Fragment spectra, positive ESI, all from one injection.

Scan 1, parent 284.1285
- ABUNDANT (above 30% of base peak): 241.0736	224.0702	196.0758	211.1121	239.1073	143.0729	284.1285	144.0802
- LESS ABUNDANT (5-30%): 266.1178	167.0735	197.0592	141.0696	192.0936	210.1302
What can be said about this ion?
Tentative formulas, best first: C17H18NO3+ (score 0.63, explains 92%); C14H22NO3S+ (score 0.34, explains 88%). If right, neutral C17H17NO3, [M+H]+. If C17H18NO3+: fragment formulas: 266.1178 C17H16NO2+, 239.1073 C16H15O2+, 224.0702 C14H10NO2+, 211.1121 C15H15O+, 197.0592 C13H9O2+, 196.0758 C13H10NO+, 144.0802 C10H10N+, 141.0696 C11H9+. Precursor loses H2O to 266.1178, CH3NO to 239.1073, C2H2O3 to 210.1302. Observed at 10.1 min.

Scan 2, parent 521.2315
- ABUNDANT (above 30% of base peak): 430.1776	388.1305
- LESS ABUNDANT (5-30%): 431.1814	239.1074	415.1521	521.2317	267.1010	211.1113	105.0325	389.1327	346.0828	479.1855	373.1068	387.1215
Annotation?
Tentative formulas, best first: C34H33O5+ (score 0.12, explains 100%); C22H37N2O12+ (score 0.09, explains 100%). Observed at 11.1 min.

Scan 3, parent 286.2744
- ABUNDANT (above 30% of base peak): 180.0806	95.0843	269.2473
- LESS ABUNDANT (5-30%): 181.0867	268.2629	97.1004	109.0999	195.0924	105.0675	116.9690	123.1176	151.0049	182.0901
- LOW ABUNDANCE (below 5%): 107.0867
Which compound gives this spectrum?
Best ion formula, uncertain: C17H36NO2+. Estimated probability 0.65. Observed at 11.2 min.
Fragment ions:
  269.2473: C17H33O2+ (NH3 lost)
  268.2629: C17H34NO+ (H2O lost)
  123.1176: C9H15+
  109.0999: C8H13+
  107.0867: C8H11+
  105.0675: C8H9+
  97.1004: C7H13+
  95.0843: C7H11+

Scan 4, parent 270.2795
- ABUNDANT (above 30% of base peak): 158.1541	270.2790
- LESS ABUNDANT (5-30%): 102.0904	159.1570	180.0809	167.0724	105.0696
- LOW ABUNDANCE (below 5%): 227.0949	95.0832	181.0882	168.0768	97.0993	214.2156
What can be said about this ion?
C17H36NO+; most likely C17H35NO as [M+H]+. No structure assigned. This scan alone may not settle the call. Estimated probability 0.91. Observed at 11.4 min.
Fragment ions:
  270.2790: precursor
  158.1541: C9H20NO+
  102.0904: C5H12NO+
Ranked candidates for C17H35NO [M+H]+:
  N-octylnonanamide, CCCCCCCCNC(=O)CCCCCCCC 12%
  N-(2-ethylhexyl)-3,5,5-trimethylhexanamide, CCCCC(CC)CNC(=O)CC(C)CC(C)(C)C 8%
  7-methyl-N-octyloctanamide, CCCCCCCCNC(=O)CCCCCC(C)C 6%
  other 74%

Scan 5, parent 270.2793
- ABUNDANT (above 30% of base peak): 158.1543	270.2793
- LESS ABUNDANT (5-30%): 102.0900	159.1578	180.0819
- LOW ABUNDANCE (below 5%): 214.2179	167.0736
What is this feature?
C17H36NO+; most likely C17H35NO as [M+H]+. No structure assigned. This scan alone may not settle the call. Estimated probability 0.91. Observed at 11.4 min.
Fragment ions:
  270.2793: precursor
  158.1543: C9H20NO+
  102.0900: C5H12NO+
Ranked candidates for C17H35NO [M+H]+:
  N-octylnonanamide, CCCCCCCCNC(=O)CCCCCCCC 12%
  N-(2-ethylhexyl)-3,5,5-trimethylhexanamide, CCCCC(CC)CNC(=O)CC(C)CC(C)(C)C 8%
  7-methyl-N-octyloctanamide, CCCCCCCCNC(=O)CCCCCC(C)C 6%
  other 74%

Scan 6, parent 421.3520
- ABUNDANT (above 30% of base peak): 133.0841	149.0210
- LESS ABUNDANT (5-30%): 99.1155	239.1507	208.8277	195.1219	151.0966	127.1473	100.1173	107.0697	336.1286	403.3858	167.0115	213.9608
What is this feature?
C23H49O6+; most likely C23H48O6 as [M+H]+. No structure assigned. This scan alone may not settle the call. Estimated probability 0.70. Observed at 11.9 min.
Fragment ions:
  195.1219: C8H19O5+
  151.0966: C6H15O4+
  127.1473: C9H19+
  107.0697: C4H11O3+
  99.1155: C7H15+
Ranked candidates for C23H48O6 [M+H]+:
  2-[2-[2-[2-(2-tridecoxyethoxy)ethoxy]ethoxy]ethoxy]ethanol, CCCCCCCCCCCCCOCCOCCOCCOCCOCCO 24%
  CCCCCCCC(CCCCC)OCCOCCOCCOCCOCCO 3%
  other 73%

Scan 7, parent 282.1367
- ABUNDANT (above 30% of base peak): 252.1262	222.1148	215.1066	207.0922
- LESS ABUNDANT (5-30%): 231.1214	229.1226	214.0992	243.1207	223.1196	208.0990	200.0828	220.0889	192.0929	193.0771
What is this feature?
Precursor loses CH2O to 252.1262, C2H4O2 to 222.1148. Observed at 12.5 min.

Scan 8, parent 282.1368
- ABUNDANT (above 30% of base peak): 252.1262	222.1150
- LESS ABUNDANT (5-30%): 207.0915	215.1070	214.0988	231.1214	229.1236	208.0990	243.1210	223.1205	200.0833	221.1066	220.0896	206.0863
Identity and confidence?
Precursor loses CH2O to 252.1262, C2H4O2 to 222.1150. Observed at 12.5 min.

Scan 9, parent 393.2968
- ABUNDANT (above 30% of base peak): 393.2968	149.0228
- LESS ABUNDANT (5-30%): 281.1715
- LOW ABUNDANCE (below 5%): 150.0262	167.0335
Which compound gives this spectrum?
C22H42NaO4+; most likely C22H42O4 as [M+Na]+. No structure assigned. Observed at 14.4 min.

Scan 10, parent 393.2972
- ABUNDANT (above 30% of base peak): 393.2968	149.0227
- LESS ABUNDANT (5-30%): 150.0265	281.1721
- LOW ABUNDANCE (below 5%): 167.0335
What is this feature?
C22H42NaO4+; most likely C22H42O4 as [M+Na]+. No structure assigned. Observed at 14.4 min.

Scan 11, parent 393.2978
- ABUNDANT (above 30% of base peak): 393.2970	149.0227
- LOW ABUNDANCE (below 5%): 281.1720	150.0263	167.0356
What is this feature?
C22H42NaO4+; most likely C22H42O4 as [M+Na]+. No structure assigned. Observed at 14.6 min.

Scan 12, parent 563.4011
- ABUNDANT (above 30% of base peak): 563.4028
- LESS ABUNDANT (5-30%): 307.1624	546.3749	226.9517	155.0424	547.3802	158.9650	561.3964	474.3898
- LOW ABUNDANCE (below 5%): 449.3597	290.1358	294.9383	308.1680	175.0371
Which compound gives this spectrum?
Best ion formula, uncertain: C30H56N2NaO6+. Estimated probability 0.56. Observed at 14.6 min.
Fragment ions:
  563.4028: precursor
  546.3749: C30H53NNaO6+ (NH3 lost)
Ranked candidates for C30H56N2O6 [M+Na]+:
  CCCCCCCCCCCCCCCC(=O)OC(CCCCCCC)CC(=O)NC(CC(N)=O)C(=O)O (in silico) 13%
  other 87%

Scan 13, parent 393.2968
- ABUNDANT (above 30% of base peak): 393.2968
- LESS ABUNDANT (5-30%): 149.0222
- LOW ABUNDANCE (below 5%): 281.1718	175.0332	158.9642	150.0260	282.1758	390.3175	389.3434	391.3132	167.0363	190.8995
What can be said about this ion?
C22H42NaO4+; most likely C22H42O4 as [M+Na]+. No structure assigned. Observed at 14.8 min.

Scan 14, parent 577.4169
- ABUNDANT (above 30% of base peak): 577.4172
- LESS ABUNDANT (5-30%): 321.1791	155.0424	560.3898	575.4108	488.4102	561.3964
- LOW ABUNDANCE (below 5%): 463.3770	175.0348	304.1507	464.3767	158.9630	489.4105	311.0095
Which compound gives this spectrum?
C31H58N2NaO6+; most likely C31H58N2O6 as [M+Na]+. No structure assigned. Estimated probability 0.75. Observed at 14.9 min.
Fragment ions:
  577.4172: precursor
  560.3898: C31H55NNaO6+ (NH3 lost)
  489.4105: C28H57O6+ (C3HN2Na lost)
  321.1791: C15H26N2NaO4+

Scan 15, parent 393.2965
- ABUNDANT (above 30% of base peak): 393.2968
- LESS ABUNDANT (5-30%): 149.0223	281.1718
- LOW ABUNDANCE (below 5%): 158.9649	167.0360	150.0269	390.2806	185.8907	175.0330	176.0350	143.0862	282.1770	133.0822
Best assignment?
Best ion formula, uncertain: C22H42NaO4+. Observed at 14.9 min.

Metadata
Organism or sample type: Photorhabdus or Xenorhabdus
Mass spectrometer: impact
Study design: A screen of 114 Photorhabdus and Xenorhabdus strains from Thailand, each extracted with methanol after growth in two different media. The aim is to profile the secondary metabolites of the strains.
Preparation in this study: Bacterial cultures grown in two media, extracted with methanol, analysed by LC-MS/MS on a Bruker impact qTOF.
Extract: methanol
Material: bacterial culture extract
Method: Bruker impact qTOF LC-MS/MS
Dataset: PhotoXeno Thai screen
MassIVE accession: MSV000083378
